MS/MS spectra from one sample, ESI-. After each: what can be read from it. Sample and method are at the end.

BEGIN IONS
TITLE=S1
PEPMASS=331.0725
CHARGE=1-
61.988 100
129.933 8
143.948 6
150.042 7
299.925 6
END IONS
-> Formula candidates: C19H11N2O4-, score 0.32. tR 4.0 min. Collision energy 35.

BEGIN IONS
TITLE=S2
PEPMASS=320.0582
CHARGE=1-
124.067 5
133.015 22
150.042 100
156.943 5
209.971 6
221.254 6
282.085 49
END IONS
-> [M+Cl]- of C10H13N5O5, probably Guanosine, Nc1nc2c(ncn2C2OC(CO)C(O)C2O)c(=O)[nH]1. The selected precursor is its M+2 isotope peak. Confidence 0.81. tR 4.0 min. Collision energy 35.

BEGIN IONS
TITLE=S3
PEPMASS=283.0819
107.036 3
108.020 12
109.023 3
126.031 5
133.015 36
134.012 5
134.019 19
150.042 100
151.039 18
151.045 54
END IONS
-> Unknown. The spectrum may be mixed. tR 4.0 min. Collision energy 35.

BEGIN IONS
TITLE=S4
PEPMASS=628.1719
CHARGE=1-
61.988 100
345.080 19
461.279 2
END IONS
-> Unknown. tR 4.0 min. Collision energy 35.

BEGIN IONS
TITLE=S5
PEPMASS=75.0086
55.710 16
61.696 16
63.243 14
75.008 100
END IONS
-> Ion formula C2H3O3-; adduct and structure open. This scan alone may not settle the call. tR 4.0 min. Collision energy 35.

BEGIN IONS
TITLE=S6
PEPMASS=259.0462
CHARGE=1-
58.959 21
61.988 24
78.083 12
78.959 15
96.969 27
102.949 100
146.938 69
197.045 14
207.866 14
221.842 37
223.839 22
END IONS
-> Reads as inorganic or metal-containing ion. Confidence 0.65. tR 4.0 min. Collision energy 35.

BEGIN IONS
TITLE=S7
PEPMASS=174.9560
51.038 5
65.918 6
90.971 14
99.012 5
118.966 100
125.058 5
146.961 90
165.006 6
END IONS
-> Probably not a sample metabolite as such: calcium adduct ion, CaC3H3O6-. Confidence 0.89. tR 4.0 min. Collision energy 35.

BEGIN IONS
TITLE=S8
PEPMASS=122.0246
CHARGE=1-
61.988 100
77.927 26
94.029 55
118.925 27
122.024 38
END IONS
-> Reads as inorganic or metal-containing ion. Confidence 0.65. tR 4.0 min. Collision energy 35.

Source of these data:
Organism or sample type: Vibrio cholerae
Mass spectrometer: Thermo Fusion Orbitrap
Study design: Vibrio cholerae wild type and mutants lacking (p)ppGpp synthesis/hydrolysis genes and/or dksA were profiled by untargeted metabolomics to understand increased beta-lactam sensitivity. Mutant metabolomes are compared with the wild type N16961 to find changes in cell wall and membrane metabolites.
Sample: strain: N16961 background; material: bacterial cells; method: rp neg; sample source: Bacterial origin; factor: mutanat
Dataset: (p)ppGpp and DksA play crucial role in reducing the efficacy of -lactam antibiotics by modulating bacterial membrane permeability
